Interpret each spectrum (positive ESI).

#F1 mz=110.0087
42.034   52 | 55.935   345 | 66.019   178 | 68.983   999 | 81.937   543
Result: Likely inorganic or metal-containing ion.

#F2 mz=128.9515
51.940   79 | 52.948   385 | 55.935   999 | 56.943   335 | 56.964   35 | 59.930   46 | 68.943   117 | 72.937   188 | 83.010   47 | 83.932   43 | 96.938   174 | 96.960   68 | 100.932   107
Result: Likely inorganic or metal-containing ion.

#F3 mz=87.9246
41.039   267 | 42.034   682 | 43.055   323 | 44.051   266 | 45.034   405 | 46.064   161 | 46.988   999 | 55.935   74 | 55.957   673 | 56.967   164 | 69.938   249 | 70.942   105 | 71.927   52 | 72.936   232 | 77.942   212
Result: Likely inorganic or metal-containing ion.

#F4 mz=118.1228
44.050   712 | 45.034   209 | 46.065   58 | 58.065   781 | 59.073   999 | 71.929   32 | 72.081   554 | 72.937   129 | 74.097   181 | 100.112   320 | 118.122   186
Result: [M+H]+ of C6H15NO, probably N,N-Diethylethanolamine, CCN(CC)CCO. Class: Organonitrogen compounds.
Ranked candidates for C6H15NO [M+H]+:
N,N-Diethylethanolamine, CCN(CC)CCO, p=80%
not listed, p=20%
Peak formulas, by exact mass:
44.050 C2H6N+ loss of C4H10O
45.034 C2H5O+ loss of C4H11N
46.065 C2H8N+ loss of C4H8O
58.065 C3H8N+ loss of C3H8O
72.081 C4H10N+ loss of C2H6O
74.097 C4H12N+ loss of C2H4O
100.112 C6H14N+ loss of H2O
118.122 C6H16NO+ (precursor)

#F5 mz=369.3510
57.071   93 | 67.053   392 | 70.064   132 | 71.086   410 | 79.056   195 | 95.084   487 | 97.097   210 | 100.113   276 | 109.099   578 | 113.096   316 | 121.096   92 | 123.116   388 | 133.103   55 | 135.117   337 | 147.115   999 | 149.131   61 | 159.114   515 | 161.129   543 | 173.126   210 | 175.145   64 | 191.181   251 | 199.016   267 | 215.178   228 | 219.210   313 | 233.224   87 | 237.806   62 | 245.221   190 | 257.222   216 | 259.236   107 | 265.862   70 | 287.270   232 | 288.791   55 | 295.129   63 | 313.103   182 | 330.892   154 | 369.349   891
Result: Fragments with one fitting formula: 135.117 C10H15+, 123.116 C9H15+, 121.096 C4H13N2O2+, 113.096 C7H13O+, 71.086 C5H11+, 70.064 C4H8N+, 67.053 C5H7+. No confident formula. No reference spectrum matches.

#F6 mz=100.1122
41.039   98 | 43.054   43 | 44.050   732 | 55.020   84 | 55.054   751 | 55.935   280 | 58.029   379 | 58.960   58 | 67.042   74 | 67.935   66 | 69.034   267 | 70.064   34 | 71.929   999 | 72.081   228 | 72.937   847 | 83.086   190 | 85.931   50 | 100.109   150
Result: C6H14N+; most likely C6H13N as [M+H]+. No structure assigned. Much of the strong signal is not assigned to this ion.

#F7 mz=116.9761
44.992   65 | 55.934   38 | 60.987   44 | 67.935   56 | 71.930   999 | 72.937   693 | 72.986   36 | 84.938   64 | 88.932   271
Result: Likely inorganic or metal-containing ion.

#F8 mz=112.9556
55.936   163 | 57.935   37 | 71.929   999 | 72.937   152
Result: Likely inorganic or metal-containing ion.

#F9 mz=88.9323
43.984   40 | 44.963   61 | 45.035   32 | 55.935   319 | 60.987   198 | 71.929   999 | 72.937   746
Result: Likely inorganic or metal-containing ion.

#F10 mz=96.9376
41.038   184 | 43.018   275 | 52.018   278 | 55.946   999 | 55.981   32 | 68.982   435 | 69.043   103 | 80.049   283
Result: Likely inorganic or metal-containing ion.

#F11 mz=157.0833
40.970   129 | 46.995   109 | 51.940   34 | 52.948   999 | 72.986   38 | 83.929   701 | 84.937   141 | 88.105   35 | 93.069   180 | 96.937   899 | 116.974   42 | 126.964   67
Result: Likely inorganic or metal-containing ion.

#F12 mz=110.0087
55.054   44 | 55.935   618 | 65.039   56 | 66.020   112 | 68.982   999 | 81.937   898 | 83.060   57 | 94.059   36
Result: Likely inorganic or metal-containing ion.

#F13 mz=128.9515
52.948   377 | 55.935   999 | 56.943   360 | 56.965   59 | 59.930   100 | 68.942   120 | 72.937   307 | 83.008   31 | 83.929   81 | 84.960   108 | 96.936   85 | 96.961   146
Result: Likely inorganic or metal-containing ion.

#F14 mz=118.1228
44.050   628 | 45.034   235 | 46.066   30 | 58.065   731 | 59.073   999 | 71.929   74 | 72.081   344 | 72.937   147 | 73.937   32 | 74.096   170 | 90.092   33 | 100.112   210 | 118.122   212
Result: [M+H]+ of C6H15NO, probably N,N-Diethylethanolamine, CCN(CC)CCO. Class: Organonitrogen compounds.
Ranked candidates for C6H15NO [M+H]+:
N,N-Diethylethanolamine, CCN(CC)CCO, p=80%
not listed, p=20%
Peak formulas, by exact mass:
44.050 C2H6N+ loss of C4H10O
45.034 C2H5O+ loss of C4H11N
58.065 C3H8N+ loss of C3H8O
72.081 C4H10N+ loss of C2H6O
74.096 C4H12N+ loss of C2H4O
100.112 C6H14N+ loss of H2O
118.122 C6H16NO+ (precursor)

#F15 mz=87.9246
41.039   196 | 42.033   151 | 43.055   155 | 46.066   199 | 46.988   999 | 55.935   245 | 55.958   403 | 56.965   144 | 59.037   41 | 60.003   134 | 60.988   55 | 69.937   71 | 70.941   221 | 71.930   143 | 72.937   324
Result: Likely inorganic or metal-containing ion.

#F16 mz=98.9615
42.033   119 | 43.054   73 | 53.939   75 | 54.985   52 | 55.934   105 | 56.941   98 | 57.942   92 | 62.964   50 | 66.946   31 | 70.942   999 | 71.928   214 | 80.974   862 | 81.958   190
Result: Likely inorganic or metal-containing ion.

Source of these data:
Organism or sample type: Homo sapiens
Acquired on: 6545 Q-TOF LC/MS
Dataset: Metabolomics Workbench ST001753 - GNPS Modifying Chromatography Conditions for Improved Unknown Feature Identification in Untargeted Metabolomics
